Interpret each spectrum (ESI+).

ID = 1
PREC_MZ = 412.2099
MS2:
<p m="86.095" h="11"/> [C5H12N+]
<p m="104.105" h="18"/>
<p m="104.125" h="13"/>
<p m="110.103" h="10"/>
<p m="114.955" h="12"/>
<p m="119.062" h="11"/>
<p m="120.081" h="10"/> [C8H10N+]
<p m="124.998" h="23"/>
<p m="126.133" h="12"/>
<p m="128.065" h="12"/>
<p m="158.913" h="10"/>
<p m="165.058" h="11"/>
<p m="173.117" h="12"/> [C9H17O3+]
<p m="177.173" h="10"/>
<p m="181.030" h="12"/>
<p m="184.074" h="100"/> [C5H15NO4P+]
<p m="199.961" h="12"/> [C2H3NO8P+]
<p m="219.014" h="11"/>
<p m="240.938" h="10"/>
<p m="256.966" h="10"/>
<p m="320.054" h="11"/>
<p m="394.202" h="19"/> [C17H33NO7P+ (H2O lost)]
Assignment: Best ion formula, uncertain: C17H35NO8P+. Eluted at 3.2 min.

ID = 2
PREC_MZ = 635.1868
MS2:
<p m="84.045" h="19"/> [C4H6NO+]
<p m="102.054" h="26"/> [C4H8NO2+]
<p m="108.044" h="25"/> [C6H6NO+]
<p m="129.102" h="38"/> [C6H13N2O+]
<p m="136.076" h="25"/> [C8H10NO+]
<p m="156.077" h="65"/> [C6H10N3O2+]
<p m="171.075" h="26"/> [C7H11N2O3+]
<p m="173.129" h="24"/> [C8H17N2O2+]
<p m="189.089" h="19"/> [C7H13N2O4+]
<p m="199.071" h="24"/> [C8H11N2O4+]
<p m="213.089" h="26"/>
<p m="217.088" h="33"/>
<p m="231.098" h="48"/> [C9H15N2O5+]
<p m="308.162" h="19"/>
<p m="311.082" h="100"/> [C12H15N4O4S+]
<p m="318.063" h="22"/>
<p m="353.093" h="74"/>
<p m="354.094" h="29"/>
<p m="395.187" h="21"/>
<p m="473.134" h="100"/>
<p m="474.133" h="27"/>
<p m="635.181" h="37"/> [C24H35N4O14S+ (precursor)]
Assignment: Tentatively COc1cc(NS(=O)(=O)c2ccc(NC3OC(CO)C(OC4OC(CO)C(O)C(O)C4O)C(O)C3O)cc2)nc(OC)n1 or a related isomer (C24H34N4O14S, [M+H]+). A better scan would help confirm this. Eluted at 3.4 min.
Ranked candidates for C24H34N4O14S [M+H]+: COc1cc(NS(=O)(=O)c2ccc(NC3OC(CO)C(OC4OC(CO)C(O)C(O)C4O)C(O)C3O)cc2)nc(OC)n1 (0.69); not listed (0.31)

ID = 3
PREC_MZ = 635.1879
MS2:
<p m="84.083" h="7"/>
<p m="108.048" h="8"/> [C3H10NOS+]
<p m="124.039" h="7"/> [C6H6NO2+]
<p m="143.120" h="7"/>
<p m="156.012" h="16"/> [C6H6NO2S+]
<p m="156.077" h="26"/> [C6H10N3O2+]
<p m="183.147" h="7"/>
<p m="240.133" h="8"/> [C11H18N3O3+]
<p m="311.080" h="48"/>
<p m="318.068" h="12"/>
<p m="336.076" h="11"/>
<p m="353.090" h="76"/>
<p m="354.094" h="12"/>
<p m="355.097" h="13"/>
<p m="377.097" h="7"/>
<p m="437.108" h="8"/>
<p m="456.132" h="12"/>
<p m="473.133" h="100"/>
<p m="474.138" h="21"/>
<p m="474.188" h="7"/>
<p m="475.139" h="15"/>
<p m="635.183" h="20"/> [C24H35N4O14S+ (precursor)]
Assignment: [M+H]+ of C24H34N4O14S; probably COc1cc(NS(=O)(=O)c2ccc(NC3OC(CO)C(OC4OC(CO)C(O)C(O)C4O)C(O)C3O)cc2)nc(OC)n1 or a near isomer. Eluted at 3.4 min.
Ranked candidates for C24H34N4O14S [M+H]+: COc1cc(NS(=O)(=O)c2ccc(NC3OC(CO)C(OC4OC(CO)C(O)C(O)C4O)C(O)C3O)cc2)nc(OC)n1 (0.70); not listed (0.30)

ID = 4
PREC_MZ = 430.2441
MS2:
<p m="81.069" h="5"/> [C6H9+]
<p m="84.080" h="4"/>
<p m="99.043" h="9"/> [C5H7O2+]
<p m="102.093" h="8"/> [C5H12NO+]
<p m="110.101" h="2"/>
<p m="115.039" h="19"/> [C5H7O3+ (piece *C(=O)CCC(=O)OC)]
<p m="123.117" h="28"/> [C9H15+]
<p m="124.119" h="2"/>
<p m="144.069" h="2"/>
<p m="159.066" h="38"/> [C7H11O4+ (piece *CCOC(=O)CCC(=O)OC)]
<p m="160.068" h="5"/>
<p m="176.091" h="4"/>
<p m="216.124" h="100"/> [C10H18NO4+]
<p m="217.126" h="11"/>
<p m="218.124" h="3"/>
<p m="242.141" h="7"/> [C12H20NO4+]
<p m="243.142" h="3"/>
<p m="298.201" h="2"/>
<p m="430.245" h="8"/> [C21H36NO8+ (precursor)]
Assignment: Likely COC(=O)CCC(=O)OCCN1C(C)(C)CC(OC(=O)CCC(=O)OC)CC1(C)C (C21H35NO8, [M+H]+). Eluted at 3.6 min.
Ranked candidates for C21H35NO8 [M+H]+: COC(=O)CCC(=O)OCCN1C(C)(C)CC(OC(=O)CCC(=O)OC)CC1(C)C (0.78); not listed (0.22)

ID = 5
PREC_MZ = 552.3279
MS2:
<p m="86.095" h="7"/> [C5H12N+]
<p m="88.963" h="9"/>
<p m="104.108" h="23"/> [C5H14NO+]
<p m="124.998" h="12"/>
<p m="131.003" h="9"/>
<p m="140.112" h="7"/>
<p m="149.062" h="8"/>
<p m="166.060" h="7"/>
<p m="173.119" h="7"/> [C9H17O3+]
<p m="184.074" h="100"/>
<p m="185.082" h="14"/> [C9H13O4+]
<p m="186.012" h="7"/>
<p m="191.144" h="7"/> [C13H19O+]
<p m="200.087" h="7"/>
<p m="212.132" h="7"/>
<p m="271.237" h="7"/>
<p m="285.954" h="8"/>
<p m="293.213" h="7"/> [C18H29O3+]
<p m="452.252" h="8"/>
<p m="479.899" h="7"/>
<p m="537.225" h="7"/>
<p m="552.327" h="9"/> [C26H51NO9P+ (precursor)]
Assignment: Composition C26H51NO9P+; not identified further. A better scan would help confirm this. Eluted at 5.0 min.

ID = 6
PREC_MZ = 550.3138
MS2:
<p m="69.997" h="7"/>
<p m="86.095" h="9"/>
<p m="97.029" h="7"/> [C5H5O2+]
<p m="104.106" h="21"/> [C5H14NO+]
<p m="105.112" h="8"/>
<p m="124.113" h="8"/> [C8H14N+]
<p m="125.003" h="13"/>
<p m="167.025" h="7"/>
<p m="172.101" h="7"/>
<p m="184.074" h="100"/> [C5H15NO4P+]
<p m="184.117" h="7"/>
<p m="185.080" h="14"/>
<p m="194.121" h="8"/>
<p m="258.107" h="10"/>
<p m="348.864" h="7"/>
<p m="367.241" h="7"/> [C21H36O3P+]
<p m="368.019" h="8"/>
<p m="411.309" h="8"/> [C24H43O5+]
<p m="439.201" h="7"/>
<p m="474.218" h="7"/>
<p m="532.299" h="7"/>
<p m="550.317" h="31"/> [C26H49NO9P+ (precursor)]
Assignment: Best ion formula, uncertain: C26H49NO9P+. A better scan would help confirm this. Eluted at 5.3 min.

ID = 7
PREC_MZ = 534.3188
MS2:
<p m="86.098" h="11"/> [C5H12N+]
<p m="97.062" h="8"/>
<p m="104.107" h="21"/> [C5H14NO+]
<p m="105.112" h="11"/>
<p m="122.065" h="9"/>
<p m="125.006" h="9"/>
<p m="149.096" h="10"/> [C10H13O+]
<p m="165.128" h="9"/> [C11H17O+]
<p m="184.074" h="100"/>
<p m="185.077" h="12"/>
<p m="217.085" h="10"/>
<p m="258.115" h="12"/> [C15H16NO3+]
<p m="265.195" h="8"/>
<p m="266.976" h="13"/>
<p m="307.711" h="8"/>
<p m="311.994" h="10"/>
<p m="313.194" h="10"/> [C17H30O3P+]
<p m="344.911" h="9"/>
<p m="351.251" h="11"/> [C21H35O4+]
<p m="441.141" h="9"/>
<p m="443.444" h="11"/>
<p m="534.326" h="19"/> [C26H49NO8P+ (precursor)]
Assignment: Best ion formula, uncertain: C26H49NO8P+. Eluted at 5.6 min.

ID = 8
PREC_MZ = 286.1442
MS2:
<p m="95.087" h="6"/> [C7H11+]
<p m="103.053" h="7"/> [C8H7+]
<p m="115.055" h="13"/> [C9H7+]
<p m="116.059" h="8"/>
<p m="124.116" h="7"/>
<p m="124.997" h="6"/>
<p m="131.004" h="7"/>
<p m="135.043" h="23"/> [C8H7O2+]
<p m="136.048" h="10"/>
<p m="143.011" h="7"/>
<p m="143.050" h="37"/> [C10H7O+]
<p m="159.044" h="11"/> [C10H7O2+]
<p m="171.043" h="27"/> [C11H7O2+]
<p m="172.046" h="15"/>
<p m="173.063" h="8"/>
<p m="201.055" h="100"/> [C12H9O3+ (C5H11N lost)]
<p m="202.058" h="23"/>
<p m="206.104" h="6"/>
<p m="206.975" h="7"/>
<p m="241.154" h="6"/>
<p m="245.102" h="7"/>
<p m="286.142" h="16"/> [C17H20NO3+ (precursor)]
Assignment: Composition C17H20NO3+; not identified further. A better scan would help confirm this. Eluted at 5.9 min.

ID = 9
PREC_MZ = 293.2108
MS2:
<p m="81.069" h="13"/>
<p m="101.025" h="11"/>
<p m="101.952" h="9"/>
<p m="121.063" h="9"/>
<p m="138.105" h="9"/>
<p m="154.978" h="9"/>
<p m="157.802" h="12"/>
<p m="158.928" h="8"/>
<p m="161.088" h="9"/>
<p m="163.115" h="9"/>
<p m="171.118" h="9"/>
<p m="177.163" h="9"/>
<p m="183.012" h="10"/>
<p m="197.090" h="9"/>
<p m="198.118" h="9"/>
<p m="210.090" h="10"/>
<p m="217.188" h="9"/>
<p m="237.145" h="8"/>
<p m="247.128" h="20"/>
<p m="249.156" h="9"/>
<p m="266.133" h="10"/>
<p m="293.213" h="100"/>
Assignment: Composition C18H29O3+; not identified further. A better scan would help confirm this. Eluted at 6.4 min.

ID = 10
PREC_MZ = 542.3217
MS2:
<p m="86.096" h="4"/> [C5H12N+]
<p m="95.087" h="3"/>
<p m="104.107" h="44"/> [C5H14NO+]
<p m="105.109" h="4"/>
<p m="125.001" h="5"/>
<p m="146.982" h="25"/> [C2H5NaO4P+]
<p m="164.993" h="2"/>
<p m="176.992" h="2"/>
<p m="184.074" h="49"/>
<p m="185.080" h="4"/>
<p m="337.274" h="18"/>
<p m="338.277" h="4"/>
<p m="439.221" h="4"/> [C21H37NaO6P+]
<p m="483.248" h="100"/> [C23H41NaO7P+ (C3H9N lost)]
<p m="484.251" h="27"/>
<p m="485.252" h="5"/>
<p m="542.320" h="16"/> [C26H50NNaO7P+ (precursor)]
Assignment: C26H50NNaO7P+; most likely C26H50NO7P as [M+Na]+. No structure assigned. Class: Glycerophospholipids. Eluted at 6.4 min.

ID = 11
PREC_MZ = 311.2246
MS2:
<p m="77.041" h="8"/>
<p m="81.072" h="7"/>
<p m="95.048" h="7"/> [C6H7O+]
<p m="95.085" h="12"/> [C7H11+]
<p m="107.066" h="8"/>
<p m="109.102" h="8"/> [C8H13+]
<p m="119.082" h="15"/>
<p m="121.062" h="15"/>
<p m="121.096" h="8"/>
<p m="131.001" h="10"/>
<p m="135.117" h="15"/> [C10H15+]
<p m="141.127" h="6"/> [C9H17O+]
<p m="151.029" h="7"/>
<p m="153.024" h="13"/>
<p m="172.088" h="7"/>
<p m="177.132" h="11"/>
<p m="275.206" h="10"/>
<p m="276.202" h="9"/>
<p m="293.211" h="100"/> [C18H29O3+ (H2O lost)]
<p m="293.255" h="7"/>
<p m="294.212" h="21"/>
<p m="295.216" h="9"/>
Assignment: Best ion formula, uncertain: C18H31O4+. Eluted at 6.6 min.

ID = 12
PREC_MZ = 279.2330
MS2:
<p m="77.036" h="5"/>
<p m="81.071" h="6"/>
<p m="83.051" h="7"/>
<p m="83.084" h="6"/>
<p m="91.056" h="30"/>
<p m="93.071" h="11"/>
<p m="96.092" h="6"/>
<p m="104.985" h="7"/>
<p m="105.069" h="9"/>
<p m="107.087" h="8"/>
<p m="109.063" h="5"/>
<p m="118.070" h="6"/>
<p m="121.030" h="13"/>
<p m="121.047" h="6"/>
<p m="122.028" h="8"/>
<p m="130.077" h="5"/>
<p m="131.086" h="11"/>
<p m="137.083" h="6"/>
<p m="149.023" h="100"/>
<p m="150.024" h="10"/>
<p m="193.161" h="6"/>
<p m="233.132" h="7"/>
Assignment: Best ion formula, uncertain: C18H31O2+. Much of the strong signal is not assigned to this ion. Eluted at 7.3 min.

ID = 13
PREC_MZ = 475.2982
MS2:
<p m="134.819" h="6"/>
<p m="141.017" h="6"/>
<p m="147.120" h="13"/>
<p m="182.875" h="6"/>
<p m="184.892" h="6"/>
<p m="188.985" h="6"/>
<p m="200.862" h="6"/>
<p m="210.159" h="6"/>
<p m="222.120" h="7"/>
<p m="251.047" h="100"/>
<p m="252.053" h="28"/>
<p m="275.111" h="7"/>
<p m="279.128" h="8"/>
<p m="295.054" h="7"/>
<p m="301.139" h="6"/>
<p m="307.111" h="78"/> [C16H20O4P+]
<p m="308.112" h="13"/>
<p m="363.169" h="64"/> [C20H28O4P+]
<p m="364.171" h="21"/>
<p m="419.236" h="6"/> [C24H36O4P+ (C4H8 lost)]
<p m="419.279" h="6"/>
<p m="473.290" h="6"/>
Assignment: Best ion formula, uncertain: C28H44O4P+. A better scan would help confirm this. Eluted at 8.5 min.
Ranked candidates for C28H43O4P [M+H]+: CC(C)(C)CC(C)(C)c1ccc(OP(=O)(O)Oc2ccc(C(C)(C)CC(C)(C)C)cc2)cc1 (0.15); bis(4-tert-butylphenyl) 2-ethylhexyl phosphate, CCCCC(CC)COP(=O)(Oc1ccc(C(C)(C)C)cc1)Oc1ccc(C(C)(C)C)cc1 (0.14); not listed (0.71)

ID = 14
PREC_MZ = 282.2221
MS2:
<p m="93.055" h="5"/>
<p m="94.064" h="11"/> [C6H8N+]
<p m="101.060" h="6"/>
<p m="106.065" h="14"/> [C7H8N+]
<p m="117.077" h="6"/>
<p m="134.098" h="49"/> [C9H12N+]
<p m="135.099" h="9"/>
<p m="149.029" h="5"/>
<p m="150.024" h="5"/>
<p m="170.094" h="5"/>
<p m="171.861" h="5"/>
<p m="183.174" h="5"/>
<p m="201.083" h="8"/>
<p m="210.016" h="5"/>
<p m="210.127" h="25"/> [C15H16N+ (C5H12 lost)]
<p m="211.135" h="13"/>
<p m="233.911" h="9"/>
<p m="238.249" h="5"/>
<p m="239.126" h="7"/>
<p m="247.033" h="6"/>
<p m="256.897" h="5"/>
<p m="282.224" h="100"/> [C20H28N+ (precursor)]
Assignment: C20H28N+; most likely C20H27N as [M+H]+. No structure assigned. Eluted at 8.6 min.
Ranked candidates for C20H27N [M+H]+: N-phenyl-4-(2,4,4-trimethylpentan-2-yl)aniline, CC(C)(C)CC(C)(C)c1ccc(Nc2ccccc2)cc1 (0.34); DBDPA, CC(C)(C)c1ccc(Nc2ccc(C(C)(C)C)cc2)cc1 (0.20); not listed (0.46)

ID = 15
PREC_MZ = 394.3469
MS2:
<p m="90.977" h="1"/>
<p m="91.056" h="1"/>
<p m="107.971" h="1"/>
<p m="129.846" h="1"/>
<p m="134.097" h="18"/> [C9H12N+]
<p m="135.071" h="1"/>
<p m="135.098" h="2"/>
<p m="136.110" h="1"/>
<p m="148.117" h="1"/>
<p m="170.099" h="1"/>
<p m="189.050" h="1"/>
<p m="200.158" h="1"/>
<p m="226.949" h="1"/>
<p m="251.099" h="1"/>
<p m="274.237" h="1"/>
<p m="282.220" h="1"/>
<p m="295.234" h="1"/>
<p m="322.254" h="4"/> [C23H32N+ (C5H12 lost)]
<p m="323.262" h="4"/>
<p m="324.259" h="1"/>
<p m="329.212" h="1"/>
<p m="394.347" h="100"/> [C28H44N+ (precursor)]
Assignment: Tentatively DODPA, CC(C)(C)CC(C)(C)c1ccc(Nc2ccc(C(C)(C)CC(C)(C)C)cc2)cc1 (C28H43N, [M+H]+). A better scan would help confirm this. Eluted at 10.1 min.
Ranked candidates for C28H43N [M+H]+: DODPA, CC(C)(C)CC(C)(C)c1ccc(Nc2ccc(C(C)(C)CC(C)(C)C)cc2)cc1 (0.56); CCC(C)CC(C)(C)c1ccc(Nc2ccc(C(C)(C)CC(C)(C)C)cc2)cc1 (0.07); not listed (0.37)

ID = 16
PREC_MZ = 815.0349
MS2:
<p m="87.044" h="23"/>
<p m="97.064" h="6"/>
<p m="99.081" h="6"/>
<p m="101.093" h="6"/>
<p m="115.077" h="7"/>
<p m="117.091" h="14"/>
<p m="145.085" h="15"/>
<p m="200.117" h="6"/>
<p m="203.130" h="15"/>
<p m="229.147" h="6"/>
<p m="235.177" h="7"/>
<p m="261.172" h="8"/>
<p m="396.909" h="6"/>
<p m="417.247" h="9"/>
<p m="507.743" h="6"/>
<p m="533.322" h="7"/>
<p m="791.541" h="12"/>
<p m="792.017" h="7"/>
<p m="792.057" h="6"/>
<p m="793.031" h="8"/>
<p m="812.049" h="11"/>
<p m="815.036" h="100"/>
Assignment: Fragments with one fitting formula: 115.077 C6H11O2+, 87.044 C4H7O2+. Eluted at 10.2 min.

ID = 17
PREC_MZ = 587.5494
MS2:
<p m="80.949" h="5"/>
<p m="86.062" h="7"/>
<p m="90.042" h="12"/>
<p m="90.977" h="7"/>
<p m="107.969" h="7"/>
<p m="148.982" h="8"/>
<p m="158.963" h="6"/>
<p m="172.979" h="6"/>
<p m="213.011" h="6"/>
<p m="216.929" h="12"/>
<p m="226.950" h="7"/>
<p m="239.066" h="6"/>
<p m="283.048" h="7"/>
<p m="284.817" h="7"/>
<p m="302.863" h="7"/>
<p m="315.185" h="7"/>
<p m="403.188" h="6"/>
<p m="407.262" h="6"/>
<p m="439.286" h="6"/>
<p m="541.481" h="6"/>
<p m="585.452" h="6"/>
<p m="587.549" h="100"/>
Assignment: Composition C36H72N2NaO2+; not identified further. Another ion of the same compound would help confirm this. Eluted at 10.4 min.

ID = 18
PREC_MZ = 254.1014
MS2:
<p m="66.991" h="6"/>
<p m="81.069" h="6"/>
<p m="86.062" h="11"/> [C4H8NO+]
<p m="87.045" h="100"/> [C4H7O2+]
<p m="88.048" h="20"/>
<p m="88.086" h="9"/>
<p m="100.076" h="5"/> [C5H10NO+]
<p m="101.060" h="19"/> [C5H9O2+]
<p m="101.077" h="7"/>
<p m="109.100" h="6"/>
<p m="110.097" h="5"/> [C7H12N+]
<p m="112.075" h="20"/> [C6H10NO+]
<p m="123.080" h="8"/>
<p m="126.095" h="7"/>
<p m="131.017" h="4"/>
<p m="158.077" h="12"/>
<p m="172.098" h="62"/> [C8H14NO3+ (C2H3NaO2 lost)]
<p m="184.122" h="8"/>
<p m="186.114" h="5"/> [C9H16NO3+ (CHNaO2 lost)]
<p m="196.112" h="6"/>
<p m="212.241" h="11"/>
<p m="220.756" h="6"/>
Assignment: Tentatively 2-[acetyl(2-acetyloxyethyl)amino]ethyl acetate, CC(=O)OCCN(CCOC(C)=O)C(C)=O or a related isomer (C10H17NO5, [M+Na]+). Class: Carboxylic acids and derivatives. Eluted at 11.5 min.
Ranked candidates for C10H17NO5 [M+Na]+: 2-[acetyl(2-acetyloxyethyl)amino]ethyl acetate, CC(=O)OCCN(CCOC(C)=O)C(C)=O (0.31); not listed (0.69)

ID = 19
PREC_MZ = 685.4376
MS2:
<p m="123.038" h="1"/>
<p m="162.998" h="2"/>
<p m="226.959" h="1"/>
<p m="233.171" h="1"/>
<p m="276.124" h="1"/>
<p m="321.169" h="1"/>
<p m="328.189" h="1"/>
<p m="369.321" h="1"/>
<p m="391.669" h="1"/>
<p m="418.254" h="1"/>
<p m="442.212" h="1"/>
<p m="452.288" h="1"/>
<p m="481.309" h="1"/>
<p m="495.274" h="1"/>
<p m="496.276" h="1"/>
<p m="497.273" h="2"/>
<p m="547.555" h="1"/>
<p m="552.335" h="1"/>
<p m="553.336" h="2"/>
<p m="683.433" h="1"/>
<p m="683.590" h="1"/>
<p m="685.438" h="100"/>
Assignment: Composition C42H63NaO4P+; not identified further. Another ion of the same compound would help confirm this. Eluted at 11.6 min.

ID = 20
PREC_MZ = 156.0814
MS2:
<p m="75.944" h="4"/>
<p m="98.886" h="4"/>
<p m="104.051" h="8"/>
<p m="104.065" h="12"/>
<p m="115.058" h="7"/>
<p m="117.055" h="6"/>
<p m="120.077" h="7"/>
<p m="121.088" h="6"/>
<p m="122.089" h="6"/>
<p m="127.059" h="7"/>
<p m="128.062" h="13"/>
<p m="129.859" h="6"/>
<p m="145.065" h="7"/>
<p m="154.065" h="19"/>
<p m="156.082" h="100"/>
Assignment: Best ion formula, uncertain: C11H10N+. Eluted at 11.8 min.

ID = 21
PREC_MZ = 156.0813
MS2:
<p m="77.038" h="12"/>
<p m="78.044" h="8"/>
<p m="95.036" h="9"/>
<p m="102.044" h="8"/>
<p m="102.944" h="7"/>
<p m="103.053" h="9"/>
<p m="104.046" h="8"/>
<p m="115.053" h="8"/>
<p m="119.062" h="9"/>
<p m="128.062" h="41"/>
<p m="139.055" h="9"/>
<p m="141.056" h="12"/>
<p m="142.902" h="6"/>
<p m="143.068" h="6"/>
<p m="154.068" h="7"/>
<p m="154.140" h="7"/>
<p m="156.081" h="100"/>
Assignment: Composition C11H10N+; not identified further. Eluted at 12.3 min.

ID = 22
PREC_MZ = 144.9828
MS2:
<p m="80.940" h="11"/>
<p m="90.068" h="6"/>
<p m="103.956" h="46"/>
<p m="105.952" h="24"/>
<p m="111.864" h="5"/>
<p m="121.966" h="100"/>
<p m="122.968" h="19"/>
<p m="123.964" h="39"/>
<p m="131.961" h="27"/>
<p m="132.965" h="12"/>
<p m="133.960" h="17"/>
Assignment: Reads as inorganic or metal-containing ion. Eluted at 12.7 min.

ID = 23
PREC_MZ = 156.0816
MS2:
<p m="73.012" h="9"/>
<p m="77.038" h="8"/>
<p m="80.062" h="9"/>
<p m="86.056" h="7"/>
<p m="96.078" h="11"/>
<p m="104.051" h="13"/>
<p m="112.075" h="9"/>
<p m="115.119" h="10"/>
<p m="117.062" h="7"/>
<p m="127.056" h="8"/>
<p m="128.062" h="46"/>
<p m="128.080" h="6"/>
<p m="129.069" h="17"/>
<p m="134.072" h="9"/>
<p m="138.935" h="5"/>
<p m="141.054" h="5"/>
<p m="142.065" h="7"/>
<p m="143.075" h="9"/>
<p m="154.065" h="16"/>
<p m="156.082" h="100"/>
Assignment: C11H10N+; most likely C11H9N as [M+H]+. No structure assigned. Eluted at 13.9 min.

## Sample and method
Sample origin: Homo sapiens
Acquired on: maXis
Study design: Untargeted LC-MS metabolomics of human breast milk samples to detect maternal drugs and dietary compounds in milk. The runs are milk samples from mothers plus blanks; there is no experimental group design.
Material: breast milk
Method: RPLC positive mode, maXis impact HD
Study: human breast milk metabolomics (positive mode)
Keywords: breast milk, prenatal, drugs
